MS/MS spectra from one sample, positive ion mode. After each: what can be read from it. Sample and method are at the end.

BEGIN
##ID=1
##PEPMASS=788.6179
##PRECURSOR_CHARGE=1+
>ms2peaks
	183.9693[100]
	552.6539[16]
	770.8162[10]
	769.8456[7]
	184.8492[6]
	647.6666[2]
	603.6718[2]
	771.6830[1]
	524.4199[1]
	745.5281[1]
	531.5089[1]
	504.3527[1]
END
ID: Best ion formula, uncertain: C44H87NO8P+. This scan alone may not settle the call. Much of the strong signal is not assigned to this ion. RT = 70.4 min

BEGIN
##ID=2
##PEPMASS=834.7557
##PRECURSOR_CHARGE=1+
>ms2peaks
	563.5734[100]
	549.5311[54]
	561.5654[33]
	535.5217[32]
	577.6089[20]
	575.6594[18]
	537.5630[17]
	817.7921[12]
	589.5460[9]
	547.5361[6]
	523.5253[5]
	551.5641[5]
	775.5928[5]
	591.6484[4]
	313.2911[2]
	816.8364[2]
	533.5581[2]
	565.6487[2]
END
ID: Best ion formula, uncertain: C52H100NO6+. RT = 70.4 min

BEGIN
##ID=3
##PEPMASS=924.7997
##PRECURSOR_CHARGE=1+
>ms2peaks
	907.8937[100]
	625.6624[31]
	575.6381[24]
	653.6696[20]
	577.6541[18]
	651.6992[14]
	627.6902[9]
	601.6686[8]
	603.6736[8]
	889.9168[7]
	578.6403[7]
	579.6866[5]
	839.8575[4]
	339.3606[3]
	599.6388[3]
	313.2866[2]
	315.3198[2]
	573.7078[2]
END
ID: Composition C59H106NO6+; not identified further. This scan alone may not settle the call. RT = 70.5 min

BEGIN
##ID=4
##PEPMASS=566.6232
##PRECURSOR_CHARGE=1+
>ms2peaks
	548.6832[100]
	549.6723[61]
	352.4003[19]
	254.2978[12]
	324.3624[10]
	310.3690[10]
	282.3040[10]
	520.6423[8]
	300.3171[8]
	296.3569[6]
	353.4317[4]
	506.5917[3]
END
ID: Composition C38H80NO+; not identified further. This scan alone may not settle the call. RT = 70.5 min

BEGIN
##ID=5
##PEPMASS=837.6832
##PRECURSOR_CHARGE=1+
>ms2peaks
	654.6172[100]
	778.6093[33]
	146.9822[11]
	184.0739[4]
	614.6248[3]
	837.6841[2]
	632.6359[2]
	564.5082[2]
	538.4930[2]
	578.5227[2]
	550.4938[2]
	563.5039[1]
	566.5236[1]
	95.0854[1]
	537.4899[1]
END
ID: Likely the lipid SM 42:1;O2 (C47H95N2O6P, [M+Na]+). Estimated probability 0.82. RT = 70.8 min.
Assigned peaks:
837.6841 precursor
778.6093 C44H86NNaO6P+ (C3H9N lost)
146.9822 C2H5NaO4P+

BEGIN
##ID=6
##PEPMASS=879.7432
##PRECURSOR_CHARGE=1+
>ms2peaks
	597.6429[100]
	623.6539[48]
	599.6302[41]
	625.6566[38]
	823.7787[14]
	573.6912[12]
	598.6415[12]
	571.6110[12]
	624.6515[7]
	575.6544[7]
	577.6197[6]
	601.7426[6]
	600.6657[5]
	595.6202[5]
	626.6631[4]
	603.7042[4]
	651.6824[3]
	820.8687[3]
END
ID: Composition C55H100NaO6+; not identified further. This scan alone may not settle the call. RT = 70.9 min

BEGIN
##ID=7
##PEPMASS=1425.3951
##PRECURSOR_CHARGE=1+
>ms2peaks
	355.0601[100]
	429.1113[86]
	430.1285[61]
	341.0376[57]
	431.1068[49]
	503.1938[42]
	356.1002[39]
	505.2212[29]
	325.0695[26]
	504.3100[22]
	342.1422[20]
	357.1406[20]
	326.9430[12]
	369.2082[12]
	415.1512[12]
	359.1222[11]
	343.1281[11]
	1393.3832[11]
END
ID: Reads as siloxane background ion. This scan alone may not settle the call. Estimated probability 0.93. RT = 70.9 min

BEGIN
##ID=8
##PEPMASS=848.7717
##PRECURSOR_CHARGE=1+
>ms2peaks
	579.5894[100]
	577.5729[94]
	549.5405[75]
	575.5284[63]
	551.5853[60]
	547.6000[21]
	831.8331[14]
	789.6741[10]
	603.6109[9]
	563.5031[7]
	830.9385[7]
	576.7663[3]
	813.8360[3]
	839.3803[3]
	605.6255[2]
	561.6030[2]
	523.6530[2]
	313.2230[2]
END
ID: Best ion formula, uncertain: C53H102NO6+. RT = 71.1 min

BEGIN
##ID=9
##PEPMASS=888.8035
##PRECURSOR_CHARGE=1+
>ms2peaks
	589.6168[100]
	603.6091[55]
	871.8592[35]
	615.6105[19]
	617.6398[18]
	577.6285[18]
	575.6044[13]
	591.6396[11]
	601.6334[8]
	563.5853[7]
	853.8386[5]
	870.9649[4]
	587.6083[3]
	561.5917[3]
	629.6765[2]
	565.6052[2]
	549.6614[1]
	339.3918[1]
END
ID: Composition C56H106NO6+; not identified further. Likely class: Glycerolipids. This scan alone may not settle the call. Estimated probability 0.98. RT = 71.2 min.
Assigned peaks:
615.6105 C42H79O2+
603.6091 C41H79O2+
577.6285 C40H81O+

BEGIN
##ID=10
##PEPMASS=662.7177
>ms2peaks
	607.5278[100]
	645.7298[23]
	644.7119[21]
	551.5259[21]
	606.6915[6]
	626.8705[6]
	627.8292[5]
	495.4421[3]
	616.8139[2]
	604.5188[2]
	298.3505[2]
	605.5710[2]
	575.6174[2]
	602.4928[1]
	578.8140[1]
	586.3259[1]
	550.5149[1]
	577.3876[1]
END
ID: Reads as inorganic or metal-containing ion. Estimated probability 0.65. RT = 71.2 min

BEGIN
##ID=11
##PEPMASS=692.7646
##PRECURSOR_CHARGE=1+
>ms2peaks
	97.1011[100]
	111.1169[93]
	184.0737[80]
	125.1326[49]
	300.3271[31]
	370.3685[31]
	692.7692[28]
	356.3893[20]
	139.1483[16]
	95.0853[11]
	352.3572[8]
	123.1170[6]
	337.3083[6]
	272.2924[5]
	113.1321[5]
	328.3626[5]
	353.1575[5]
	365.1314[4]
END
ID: Fragments with one fitting formula: 139.1483 C10H19+, 125.1326 C9H17+, 123.1170 C9H15+, 113.1321 C8H17+, 111.1169 C8H15+, 97.1011 C7H13+, 95.0853 C7H11+. RT = 71.3 min

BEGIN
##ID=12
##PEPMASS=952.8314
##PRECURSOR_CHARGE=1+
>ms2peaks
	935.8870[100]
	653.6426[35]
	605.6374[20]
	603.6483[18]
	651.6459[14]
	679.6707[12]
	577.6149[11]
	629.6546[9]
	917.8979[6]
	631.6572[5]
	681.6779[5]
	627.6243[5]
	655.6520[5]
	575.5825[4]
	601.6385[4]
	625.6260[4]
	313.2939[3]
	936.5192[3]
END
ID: Best ion formula, uncertain: C61H110NO6+. RT = 71.3 min

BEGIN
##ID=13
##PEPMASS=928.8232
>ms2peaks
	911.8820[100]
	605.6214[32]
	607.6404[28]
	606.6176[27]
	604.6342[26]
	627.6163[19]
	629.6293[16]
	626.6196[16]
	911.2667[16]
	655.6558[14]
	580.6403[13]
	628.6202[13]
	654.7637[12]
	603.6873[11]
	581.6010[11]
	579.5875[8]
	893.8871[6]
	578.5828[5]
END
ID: Best ion formula, uncertain: C59H108NO6+. What was isolated is the M+2 isotope of that ion. RT = 71.3 min

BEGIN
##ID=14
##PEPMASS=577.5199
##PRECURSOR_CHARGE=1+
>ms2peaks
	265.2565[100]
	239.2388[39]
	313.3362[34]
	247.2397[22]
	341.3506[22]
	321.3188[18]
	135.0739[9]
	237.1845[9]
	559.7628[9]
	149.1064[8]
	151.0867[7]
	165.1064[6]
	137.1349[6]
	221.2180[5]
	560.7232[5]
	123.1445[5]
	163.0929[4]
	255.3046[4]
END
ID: Best ion formula, uncertain: C37H69O4+. RT = 71.5 min

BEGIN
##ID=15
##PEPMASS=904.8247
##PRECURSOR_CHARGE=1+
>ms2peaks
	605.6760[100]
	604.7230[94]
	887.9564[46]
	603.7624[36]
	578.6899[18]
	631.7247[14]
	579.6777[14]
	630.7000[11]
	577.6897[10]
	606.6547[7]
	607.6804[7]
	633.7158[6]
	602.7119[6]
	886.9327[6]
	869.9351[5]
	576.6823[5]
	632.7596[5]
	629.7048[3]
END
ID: Composition C57H108NO6+; not identified further. What was isolated is the M+2 isotope of that ion. RT = 71.5 min

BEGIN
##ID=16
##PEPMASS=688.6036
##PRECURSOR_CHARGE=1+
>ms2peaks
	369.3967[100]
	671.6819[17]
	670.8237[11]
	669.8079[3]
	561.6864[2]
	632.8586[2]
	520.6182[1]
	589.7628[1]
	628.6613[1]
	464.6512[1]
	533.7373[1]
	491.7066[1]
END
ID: Best ion formula, uncertain: C47H78NO2+. Estimated probability 0.51. RT = 71.6 min

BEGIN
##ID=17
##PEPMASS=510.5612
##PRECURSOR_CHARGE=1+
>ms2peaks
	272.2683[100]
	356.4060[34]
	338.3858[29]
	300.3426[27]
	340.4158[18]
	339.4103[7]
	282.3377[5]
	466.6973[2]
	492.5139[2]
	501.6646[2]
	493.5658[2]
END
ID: Composition C34H72NO+; not identified further. This scan alone may not settle the call. Much of the strong signal is not assigned to this ion. RT = 71.6 min

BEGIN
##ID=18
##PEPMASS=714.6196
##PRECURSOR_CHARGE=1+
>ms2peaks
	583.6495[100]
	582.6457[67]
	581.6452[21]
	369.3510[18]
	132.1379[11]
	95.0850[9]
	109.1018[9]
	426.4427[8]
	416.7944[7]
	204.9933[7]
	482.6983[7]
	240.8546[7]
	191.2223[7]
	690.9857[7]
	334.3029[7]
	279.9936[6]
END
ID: Best ion formula, uncertain: C49H80NO2+. Much of the strong signal is not assigned to this ion. RT = 71.8 min

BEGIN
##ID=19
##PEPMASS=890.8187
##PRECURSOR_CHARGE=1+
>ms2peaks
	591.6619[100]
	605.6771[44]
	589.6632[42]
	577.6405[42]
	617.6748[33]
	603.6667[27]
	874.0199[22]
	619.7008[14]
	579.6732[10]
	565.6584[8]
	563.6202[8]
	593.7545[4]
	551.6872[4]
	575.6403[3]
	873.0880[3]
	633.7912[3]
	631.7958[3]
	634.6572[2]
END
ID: Best ion formula, uncertain: C56H108NO6+. RT = 71.9 min

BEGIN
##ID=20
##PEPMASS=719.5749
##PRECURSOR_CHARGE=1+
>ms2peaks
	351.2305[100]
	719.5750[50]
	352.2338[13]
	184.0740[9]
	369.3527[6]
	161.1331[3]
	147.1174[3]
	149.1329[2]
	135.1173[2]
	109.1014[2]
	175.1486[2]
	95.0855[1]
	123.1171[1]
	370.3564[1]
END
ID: Likely the lipid CE 22:6 (C49H76O2, [M+Na]+). Estimated probability 0.78. RT = 71.9 min.
Assigned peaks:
719.5750 precursor
369.3527 C27H45+
351.2305 C22H32NaO2+

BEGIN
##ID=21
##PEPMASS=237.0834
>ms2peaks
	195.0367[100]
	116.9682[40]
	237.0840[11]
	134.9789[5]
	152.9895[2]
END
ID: Probably not a sample metabolite as such: calcium adduct ion, CaC8H21O3S+. Estimated probability 0.93. RT = 71.9 min

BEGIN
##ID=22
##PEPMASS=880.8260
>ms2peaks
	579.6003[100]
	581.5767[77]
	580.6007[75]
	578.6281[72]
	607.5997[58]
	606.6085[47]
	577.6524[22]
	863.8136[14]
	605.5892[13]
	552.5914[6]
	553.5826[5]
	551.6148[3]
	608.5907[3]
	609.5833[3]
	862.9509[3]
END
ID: Best ion formula, uncertain: C55H108NO6+. What was isolated is the M+2 isotope of that ion. RT = 72.1 min

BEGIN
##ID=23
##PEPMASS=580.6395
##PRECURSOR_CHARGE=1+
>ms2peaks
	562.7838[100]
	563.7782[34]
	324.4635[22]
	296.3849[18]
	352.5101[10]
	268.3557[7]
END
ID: Reads as inorganic or metal-containing ion. This scan alone may not settle the call. Estimated probability 0.78. RT = 72.2 min

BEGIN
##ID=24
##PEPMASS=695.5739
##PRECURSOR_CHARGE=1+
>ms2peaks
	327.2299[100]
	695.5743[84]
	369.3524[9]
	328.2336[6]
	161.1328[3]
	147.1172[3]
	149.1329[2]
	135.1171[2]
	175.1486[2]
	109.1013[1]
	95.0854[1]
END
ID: Likely the lipid CE 20:4 (C47H76O2, [M+Na]+). Estimated probability 0.80. RT = 72.2 min.
Assigned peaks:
695.5743 precursor
369.3524 C27H45+
327.2299 C20H32NaO2+

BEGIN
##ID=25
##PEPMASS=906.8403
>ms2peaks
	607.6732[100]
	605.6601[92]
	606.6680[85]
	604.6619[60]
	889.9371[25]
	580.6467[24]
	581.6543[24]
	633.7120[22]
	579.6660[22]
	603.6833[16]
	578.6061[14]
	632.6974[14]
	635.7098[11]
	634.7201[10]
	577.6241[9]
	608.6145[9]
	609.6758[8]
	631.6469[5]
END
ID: Best ion formula, uncertain: C57H110NO6+. What was isolated is the M+2 isotope of that ion. RT = 72.2 min

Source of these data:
Source: Homo sapiens
Instrument: LTQ Orbitrap Velos
Preparation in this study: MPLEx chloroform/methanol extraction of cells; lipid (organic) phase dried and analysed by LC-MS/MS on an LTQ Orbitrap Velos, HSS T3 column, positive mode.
Treatment: mock infection (no virus)
Time: 48 h
Method: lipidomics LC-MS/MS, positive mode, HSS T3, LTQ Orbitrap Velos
Material: primary lung fibroblasts
Dataset: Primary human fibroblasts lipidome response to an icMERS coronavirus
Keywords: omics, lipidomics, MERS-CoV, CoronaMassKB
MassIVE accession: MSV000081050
